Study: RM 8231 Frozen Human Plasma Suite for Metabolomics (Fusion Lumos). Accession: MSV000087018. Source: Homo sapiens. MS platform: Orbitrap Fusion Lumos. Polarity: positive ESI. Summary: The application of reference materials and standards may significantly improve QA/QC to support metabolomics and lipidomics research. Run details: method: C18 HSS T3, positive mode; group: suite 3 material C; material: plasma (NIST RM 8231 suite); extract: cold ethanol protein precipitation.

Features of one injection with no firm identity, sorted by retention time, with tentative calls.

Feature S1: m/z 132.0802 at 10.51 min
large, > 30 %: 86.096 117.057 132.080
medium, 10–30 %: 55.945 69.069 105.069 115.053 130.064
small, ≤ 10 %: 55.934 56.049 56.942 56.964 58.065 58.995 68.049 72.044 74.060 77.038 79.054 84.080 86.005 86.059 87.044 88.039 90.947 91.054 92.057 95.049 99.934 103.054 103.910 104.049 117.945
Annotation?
Neutral losses: NH3 to 115.053, HCN to 105.069. Fragments: 115.053 C9H7+, 105.069 C8H9+. Ion formula C9H10N+; adduct and structure open.

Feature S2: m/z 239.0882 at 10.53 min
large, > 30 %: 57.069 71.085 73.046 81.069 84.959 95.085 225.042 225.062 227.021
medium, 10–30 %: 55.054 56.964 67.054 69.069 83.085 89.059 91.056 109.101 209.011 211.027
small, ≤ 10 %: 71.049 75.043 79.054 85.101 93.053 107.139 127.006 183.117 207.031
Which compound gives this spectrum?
Fragments with one fitting formula: 95.085 C7H11+, 83.085 C6H11+, 81.069 C6H9+, 71.085 C5H11+, 69.069 C5H9+, 67.054 C5H7+, 57.069 C4H9+, 55.054 C4H7+.

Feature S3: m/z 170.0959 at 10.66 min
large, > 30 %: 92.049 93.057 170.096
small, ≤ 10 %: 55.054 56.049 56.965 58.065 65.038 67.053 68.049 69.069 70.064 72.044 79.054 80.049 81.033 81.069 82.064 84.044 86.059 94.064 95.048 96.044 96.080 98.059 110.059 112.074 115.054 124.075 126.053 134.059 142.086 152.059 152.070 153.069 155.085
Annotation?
Neutral losses: C6H6 to 92.049. Ion formula C12H12N+; adduct and structure open. A better scan would help confirm this. Estimated probability 0.98.

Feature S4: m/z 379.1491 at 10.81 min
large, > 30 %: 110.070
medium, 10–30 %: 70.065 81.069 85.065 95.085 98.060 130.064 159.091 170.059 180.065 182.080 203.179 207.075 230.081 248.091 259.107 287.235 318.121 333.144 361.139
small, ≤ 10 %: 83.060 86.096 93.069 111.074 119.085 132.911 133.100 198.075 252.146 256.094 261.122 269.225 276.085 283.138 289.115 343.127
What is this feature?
Fragments with one fitting formula: 159.091 C10H11N2+, 130.064 C9H8N+, 110.070 C5H8N3+, 98.060 C5H8NO+, 95.085 C7H11+, 85.065 C5H9O+, 81.069 C6H9+, 70.065 C4H8N+.

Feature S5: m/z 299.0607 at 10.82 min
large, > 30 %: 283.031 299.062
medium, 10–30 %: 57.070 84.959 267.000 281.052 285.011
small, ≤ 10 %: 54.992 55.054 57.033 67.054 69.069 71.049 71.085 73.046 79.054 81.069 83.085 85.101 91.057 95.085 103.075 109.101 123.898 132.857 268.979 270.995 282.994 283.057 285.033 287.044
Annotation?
Ion formula C10H11N4O7+; adduct and structure open. Possibly formed in the source.

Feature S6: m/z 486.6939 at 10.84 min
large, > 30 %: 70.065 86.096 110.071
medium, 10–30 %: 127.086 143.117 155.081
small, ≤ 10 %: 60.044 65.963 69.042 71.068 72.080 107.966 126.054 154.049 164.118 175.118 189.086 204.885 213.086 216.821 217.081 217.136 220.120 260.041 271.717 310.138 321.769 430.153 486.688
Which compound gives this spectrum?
Fragments with one fitting formula: 155.081 C7H11N2O2+, 143.117 C7H15N2O+, 127.086 C6H11N2O+, 110.071 C5H8N3+, 86.096 C5H12N+, 72.080 C4H10N+, 70.065 C4H8N+, 60.044 C2H6NO+.

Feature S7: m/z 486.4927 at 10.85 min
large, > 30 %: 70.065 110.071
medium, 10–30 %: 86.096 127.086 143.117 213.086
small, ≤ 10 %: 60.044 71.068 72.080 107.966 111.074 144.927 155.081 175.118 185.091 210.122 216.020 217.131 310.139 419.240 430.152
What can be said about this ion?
Fragments with one fitting formula: 155.081 C7H11N2O2+, 143.117 C7H15N2O+, 127.086 C6H11N2O+, 110.071 C5H8N3+, 86.096 C5H12N+, 72.080 C4H10N+, 70.065 C4H8N+.

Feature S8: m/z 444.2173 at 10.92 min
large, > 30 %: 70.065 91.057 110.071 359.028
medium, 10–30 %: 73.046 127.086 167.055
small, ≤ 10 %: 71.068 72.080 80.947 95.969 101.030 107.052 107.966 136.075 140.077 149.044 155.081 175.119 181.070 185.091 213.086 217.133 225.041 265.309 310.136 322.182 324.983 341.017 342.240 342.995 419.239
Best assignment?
Fragments with one fitting formula: 155.081 C7H11N2O2+, 127.086 C6H11N2O+, 110.071 C5H8N3+, 72.080 C4H10N+, 70.065 C4H8N+.

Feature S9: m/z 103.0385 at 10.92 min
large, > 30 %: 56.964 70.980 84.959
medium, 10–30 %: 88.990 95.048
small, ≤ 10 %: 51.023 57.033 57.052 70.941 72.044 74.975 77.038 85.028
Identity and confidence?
Ion formula probably C4H7O3+. The call may need more than this one scan. Some main peaks are unassigned, so the spectrum may be mixed.

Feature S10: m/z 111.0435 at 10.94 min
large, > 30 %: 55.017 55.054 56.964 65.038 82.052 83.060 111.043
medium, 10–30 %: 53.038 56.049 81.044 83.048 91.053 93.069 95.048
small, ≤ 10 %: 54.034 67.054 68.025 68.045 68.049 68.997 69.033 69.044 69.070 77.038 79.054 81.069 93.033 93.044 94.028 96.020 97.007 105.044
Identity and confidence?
Neutral losses: CO to 83.048, CH2O2 to 65.038. Ion C6H7O2+, likely [M+H]+ of C6H6O2; structure open.

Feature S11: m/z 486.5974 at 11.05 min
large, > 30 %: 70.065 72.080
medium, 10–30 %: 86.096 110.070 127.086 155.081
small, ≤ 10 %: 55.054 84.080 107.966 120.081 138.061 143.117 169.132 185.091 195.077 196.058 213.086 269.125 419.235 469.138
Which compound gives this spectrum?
Fragments with one fitting formula: 155.081 C7H11N2O2+, 143.117 C7H15N2O+, 127.086 C6H11N2O+, 110.070 C5H8N3+, 86.096 C5H12N+, 84.080 C5H10N+, 72.080 C4H10N+, 70.065 C4H8N+.

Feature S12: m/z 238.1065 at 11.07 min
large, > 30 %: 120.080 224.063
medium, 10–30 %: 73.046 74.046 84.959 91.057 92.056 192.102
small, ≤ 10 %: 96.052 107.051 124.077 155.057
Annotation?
Neutral losses: CH2O2 to 192.102. Assigned ions: 192.102 C11H14NO2+, 120.080 C8H10N+. Ion C12H16NO4+, likely [M+H]+ of C12H15NO4; structure open.

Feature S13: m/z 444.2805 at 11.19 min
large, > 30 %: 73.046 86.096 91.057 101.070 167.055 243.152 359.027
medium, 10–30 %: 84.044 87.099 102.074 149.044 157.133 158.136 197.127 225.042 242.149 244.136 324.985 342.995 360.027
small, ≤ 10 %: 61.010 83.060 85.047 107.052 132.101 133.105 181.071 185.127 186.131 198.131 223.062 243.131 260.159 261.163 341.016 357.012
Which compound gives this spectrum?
Ion formula C20H38N5O6+; adduct and structure open. A better scan would help confirm this. Some main peaks are unassigned, so the spectrum may be mixed.

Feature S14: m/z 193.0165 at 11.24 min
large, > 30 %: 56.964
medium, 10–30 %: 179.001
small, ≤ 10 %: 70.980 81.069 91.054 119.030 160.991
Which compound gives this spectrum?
Probably not a sample metabolite as such: calcium adduct ion, CaC8H9O3+. Estimated probability 0.72.

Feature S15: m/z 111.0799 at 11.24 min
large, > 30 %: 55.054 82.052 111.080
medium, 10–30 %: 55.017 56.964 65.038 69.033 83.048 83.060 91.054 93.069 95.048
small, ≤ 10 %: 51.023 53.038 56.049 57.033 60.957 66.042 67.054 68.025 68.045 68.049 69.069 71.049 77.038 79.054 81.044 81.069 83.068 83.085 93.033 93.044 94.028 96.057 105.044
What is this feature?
Neutral losses: H2O to 93.069, C2H4 to 83.048, C2H6O to 65.038, C4H8 to 55.017. Fragments: 93.069 C7H9+, 55.054 C4H7+, 55.017 C3H3O+. Ion C7H11O+, likely [M+H]+ of C7H10O; structure open. Estimated probability 0.82.

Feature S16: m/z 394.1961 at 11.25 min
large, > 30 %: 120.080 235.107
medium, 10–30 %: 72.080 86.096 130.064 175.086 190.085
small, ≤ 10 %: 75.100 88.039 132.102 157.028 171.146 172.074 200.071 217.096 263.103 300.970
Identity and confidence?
Ion C19H28N3O6+, likely [M+H]+ of C19H27N3O6; structure open. Estimated probability 0.99.
Ranked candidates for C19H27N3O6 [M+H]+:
- Asp-Phe-Leu, CC(C)CC(NC(=O)C(Cc1ccccc1)NC(=O)C(N)CC(=O)O)C(=O)O (0.30)
- Asp-Phe-Ile, CCC(C)C(NC(=O)C(Cc1ccccc1)NC(=O)C(N)CC(=O)O)C(=O)O (0.18)
- something else (0.52)
